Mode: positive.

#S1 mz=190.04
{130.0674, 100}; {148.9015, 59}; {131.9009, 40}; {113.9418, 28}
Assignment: Reads as inorganic or metal-containing ion. This scan alone may not settle the call. tR 550 s.

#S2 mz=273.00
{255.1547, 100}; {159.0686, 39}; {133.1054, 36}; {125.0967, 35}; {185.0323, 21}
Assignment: Reads as inorganic or metal-containing ion. This scan alone may not settle the call. tR 552 s.

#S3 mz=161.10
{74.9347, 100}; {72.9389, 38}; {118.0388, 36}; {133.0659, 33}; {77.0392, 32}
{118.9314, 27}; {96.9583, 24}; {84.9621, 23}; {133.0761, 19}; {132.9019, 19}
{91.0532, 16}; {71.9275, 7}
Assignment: Reads as inorganic or metal-containing ion. This scan alone may not settle the call. tR 550 s.

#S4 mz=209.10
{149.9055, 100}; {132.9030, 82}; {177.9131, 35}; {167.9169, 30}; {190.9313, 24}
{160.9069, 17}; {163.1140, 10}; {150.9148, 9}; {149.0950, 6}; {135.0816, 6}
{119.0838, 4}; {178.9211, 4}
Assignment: Reads as inorganic or metal-containing ion. tR 551 s.

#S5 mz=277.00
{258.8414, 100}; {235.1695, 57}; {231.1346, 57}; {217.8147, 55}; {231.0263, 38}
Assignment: Reads as inorganic or metal-containing ion. This scan alone may not settle the call. tR 551 s.

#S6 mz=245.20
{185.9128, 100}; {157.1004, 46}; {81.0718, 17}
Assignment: Reads as inorganic or metal-containing ion. This scan alone may not settle the call. tR 551 s.

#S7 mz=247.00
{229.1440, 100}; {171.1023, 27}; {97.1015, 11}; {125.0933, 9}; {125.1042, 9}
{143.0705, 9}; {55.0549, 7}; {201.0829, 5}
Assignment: No annotation. tR 549 s.

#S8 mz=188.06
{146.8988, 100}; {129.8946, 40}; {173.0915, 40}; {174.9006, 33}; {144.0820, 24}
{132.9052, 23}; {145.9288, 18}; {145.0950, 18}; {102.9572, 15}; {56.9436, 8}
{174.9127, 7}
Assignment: Reads as inorganic or metal-containing ion. This scan alone may not settle the call. tR 549 s.

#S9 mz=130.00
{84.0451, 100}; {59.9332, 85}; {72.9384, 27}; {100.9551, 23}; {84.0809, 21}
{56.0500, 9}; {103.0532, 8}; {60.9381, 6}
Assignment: Reads as inorganic or metal-containing ion. This scan alone may not settle the call. tR 551 s.

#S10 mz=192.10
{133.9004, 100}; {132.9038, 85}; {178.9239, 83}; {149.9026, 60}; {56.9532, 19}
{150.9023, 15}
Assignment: Reads as inorganic or metal-containing ion. This scan alone may not settle the call. tR 550 s.

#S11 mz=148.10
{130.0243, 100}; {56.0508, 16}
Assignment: Reads as inorganic or metal-containing ion. This scan alone may not settle the call. tR 550 s.

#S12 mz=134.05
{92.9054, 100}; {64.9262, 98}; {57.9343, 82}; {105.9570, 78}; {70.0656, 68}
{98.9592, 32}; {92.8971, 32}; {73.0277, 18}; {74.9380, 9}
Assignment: Reads as inorganic or metal-containing ion. tR 550 s.

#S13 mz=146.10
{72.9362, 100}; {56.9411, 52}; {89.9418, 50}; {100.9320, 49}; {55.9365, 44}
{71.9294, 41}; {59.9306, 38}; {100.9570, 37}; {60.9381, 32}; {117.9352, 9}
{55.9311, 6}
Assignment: Reads as inorganic or metal-containing ion. tR 550 s.

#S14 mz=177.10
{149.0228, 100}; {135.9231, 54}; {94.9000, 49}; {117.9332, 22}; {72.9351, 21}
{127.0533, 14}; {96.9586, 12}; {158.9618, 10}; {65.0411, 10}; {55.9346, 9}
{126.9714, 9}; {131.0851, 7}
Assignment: Reads as inorganic or metal-containing ion. This scan alone may not settle the call. tR 551 s.

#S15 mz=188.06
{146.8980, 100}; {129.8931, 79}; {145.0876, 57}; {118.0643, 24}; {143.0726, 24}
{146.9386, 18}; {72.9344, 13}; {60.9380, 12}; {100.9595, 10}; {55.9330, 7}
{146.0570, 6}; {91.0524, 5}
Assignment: Reads as inorganic or metal-containing ion. This scan alone may not settle the call. tR 552 s.

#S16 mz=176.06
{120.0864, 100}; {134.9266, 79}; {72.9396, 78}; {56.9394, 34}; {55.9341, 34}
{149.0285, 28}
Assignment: Reads as inorganic or metal-containing ion. This scan alone may not settle the call. tR 549 s.

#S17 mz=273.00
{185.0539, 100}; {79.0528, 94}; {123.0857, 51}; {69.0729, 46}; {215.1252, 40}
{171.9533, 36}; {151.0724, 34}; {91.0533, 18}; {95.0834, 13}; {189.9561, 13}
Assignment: Reads as inorganic or metal-containing ion. This scan alone may not settle the call. tR 549 s.

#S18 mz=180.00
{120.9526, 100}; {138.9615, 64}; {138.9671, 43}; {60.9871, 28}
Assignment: Reads as inorganic or metal-containing ion. tR 551 s.

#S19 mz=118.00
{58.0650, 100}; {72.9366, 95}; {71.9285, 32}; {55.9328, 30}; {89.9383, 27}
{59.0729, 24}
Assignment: Reads as inorganic or metal-containing ion. tR 551 s.

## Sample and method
Sample origin: Mus musculus
Mass spectrometer: ABI Sciex 5600 TripleTOF
Preparation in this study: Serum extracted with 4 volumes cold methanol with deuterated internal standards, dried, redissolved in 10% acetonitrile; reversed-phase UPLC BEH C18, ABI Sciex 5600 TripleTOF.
Genotype: Ahr heterozygous (Ahr+/-)
Material: serum
Treatment: none (chow diet)
Sample: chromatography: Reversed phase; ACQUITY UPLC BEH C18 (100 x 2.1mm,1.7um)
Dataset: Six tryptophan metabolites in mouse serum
